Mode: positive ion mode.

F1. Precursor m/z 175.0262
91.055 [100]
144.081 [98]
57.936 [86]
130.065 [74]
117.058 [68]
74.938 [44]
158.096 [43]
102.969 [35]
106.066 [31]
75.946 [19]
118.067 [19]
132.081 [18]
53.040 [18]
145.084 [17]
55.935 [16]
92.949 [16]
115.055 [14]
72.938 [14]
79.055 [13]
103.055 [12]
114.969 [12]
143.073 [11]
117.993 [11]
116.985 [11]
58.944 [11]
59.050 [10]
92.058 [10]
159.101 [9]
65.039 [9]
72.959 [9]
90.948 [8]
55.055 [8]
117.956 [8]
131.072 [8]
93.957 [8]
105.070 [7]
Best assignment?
Low-mass fragments fit 65.039 C5H5+. RT = 15.9 min

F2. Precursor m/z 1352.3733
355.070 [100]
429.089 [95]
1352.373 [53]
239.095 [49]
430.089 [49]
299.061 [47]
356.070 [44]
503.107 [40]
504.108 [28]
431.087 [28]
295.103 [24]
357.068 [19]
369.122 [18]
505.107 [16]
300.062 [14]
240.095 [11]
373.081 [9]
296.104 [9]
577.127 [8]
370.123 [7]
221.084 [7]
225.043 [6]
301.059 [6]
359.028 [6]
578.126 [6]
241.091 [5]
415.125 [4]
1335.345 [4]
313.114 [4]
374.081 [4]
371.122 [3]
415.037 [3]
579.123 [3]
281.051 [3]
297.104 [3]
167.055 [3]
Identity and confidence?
Reads as siloxane background ion. (p = 0.95). RT = 15.7 min

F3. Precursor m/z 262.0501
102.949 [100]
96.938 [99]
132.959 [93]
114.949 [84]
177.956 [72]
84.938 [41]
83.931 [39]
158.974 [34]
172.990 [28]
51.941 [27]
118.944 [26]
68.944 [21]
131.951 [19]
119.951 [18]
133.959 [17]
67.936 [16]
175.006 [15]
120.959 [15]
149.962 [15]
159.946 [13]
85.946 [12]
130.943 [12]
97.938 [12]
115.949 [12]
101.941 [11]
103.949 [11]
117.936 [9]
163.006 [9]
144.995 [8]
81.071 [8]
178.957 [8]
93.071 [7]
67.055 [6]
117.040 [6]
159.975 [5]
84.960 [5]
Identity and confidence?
Reads as inorganic or metal-containing ion. (p = 0.80). RT = 15.9 min

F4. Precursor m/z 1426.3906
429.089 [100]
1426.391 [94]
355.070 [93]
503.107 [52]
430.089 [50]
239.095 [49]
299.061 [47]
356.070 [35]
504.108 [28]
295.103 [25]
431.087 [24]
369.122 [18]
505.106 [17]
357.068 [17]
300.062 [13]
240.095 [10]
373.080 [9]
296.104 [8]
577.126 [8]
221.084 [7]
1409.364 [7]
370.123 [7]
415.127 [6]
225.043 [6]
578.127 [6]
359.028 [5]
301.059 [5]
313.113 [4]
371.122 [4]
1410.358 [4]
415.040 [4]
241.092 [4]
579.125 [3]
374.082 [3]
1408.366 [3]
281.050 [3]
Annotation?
Reads as siloxane background ion. (p = 0.95). RT = 16.0 min

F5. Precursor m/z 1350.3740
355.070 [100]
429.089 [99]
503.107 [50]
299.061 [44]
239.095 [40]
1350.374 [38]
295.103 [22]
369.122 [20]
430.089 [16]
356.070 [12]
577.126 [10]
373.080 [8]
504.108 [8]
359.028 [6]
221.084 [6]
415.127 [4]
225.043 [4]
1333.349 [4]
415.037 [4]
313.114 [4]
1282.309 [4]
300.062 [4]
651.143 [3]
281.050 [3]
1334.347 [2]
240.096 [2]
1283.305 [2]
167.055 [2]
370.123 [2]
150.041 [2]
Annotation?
Reads as siloxane background ion. (p = 0.95). RT = 15.6 min

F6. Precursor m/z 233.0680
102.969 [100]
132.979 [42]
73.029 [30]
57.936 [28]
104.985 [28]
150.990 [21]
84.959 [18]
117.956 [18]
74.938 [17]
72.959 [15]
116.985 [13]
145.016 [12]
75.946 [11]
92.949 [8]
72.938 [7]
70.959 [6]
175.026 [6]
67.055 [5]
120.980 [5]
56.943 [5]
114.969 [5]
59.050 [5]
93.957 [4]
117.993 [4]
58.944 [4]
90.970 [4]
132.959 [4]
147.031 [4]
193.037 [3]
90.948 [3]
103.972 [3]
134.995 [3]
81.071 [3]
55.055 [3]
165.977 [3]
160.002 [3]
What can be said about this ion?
Low-mass fragments fit 73.029 C3H5O2+, 67.055 C5H7+. RT = 15.6 min

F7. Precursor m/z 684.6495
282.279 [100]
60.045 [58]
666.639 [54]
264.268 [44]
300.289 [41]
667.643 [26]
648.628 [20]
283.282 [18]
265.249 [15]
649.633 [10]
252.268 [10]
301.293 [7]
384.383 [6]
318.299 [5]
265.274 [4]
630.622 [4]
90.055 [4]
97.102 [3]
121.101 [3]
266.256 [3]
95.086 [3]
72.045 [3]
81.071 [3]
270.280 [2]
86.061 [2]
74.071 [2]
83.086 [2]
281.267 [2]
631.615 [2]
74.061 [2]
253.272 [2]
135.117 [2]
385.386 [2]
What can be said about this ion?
Tentative composition C42H86NO5+. This spectrum alone may not be enough to confirm it. RT = 14.2 min

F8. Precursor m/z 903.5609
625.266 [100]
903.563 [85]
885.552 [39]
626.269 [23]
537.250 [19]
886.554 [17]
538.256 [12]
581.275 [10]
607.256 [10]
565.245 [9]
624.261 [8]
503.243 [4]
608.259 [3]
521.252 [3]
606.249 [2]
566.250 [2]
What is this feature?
Tentative composition C55H75N4O7+. This spectrum alone may not be enough to confirm it. RT = 14.5 min

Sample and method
Species: Desmonostoc muscorum
MS platform: Q Exactive Focus
Preparation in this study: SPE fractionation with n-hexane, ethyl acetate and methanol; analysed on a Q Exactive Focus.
Run details: strain: LEGE 12446; method: Q Exactive Focus; material: cyanobacterial biomass extract
Study: Desmonostoc muscorum LEGE 12446
Keywords: Cyanobacteria, Natural Products
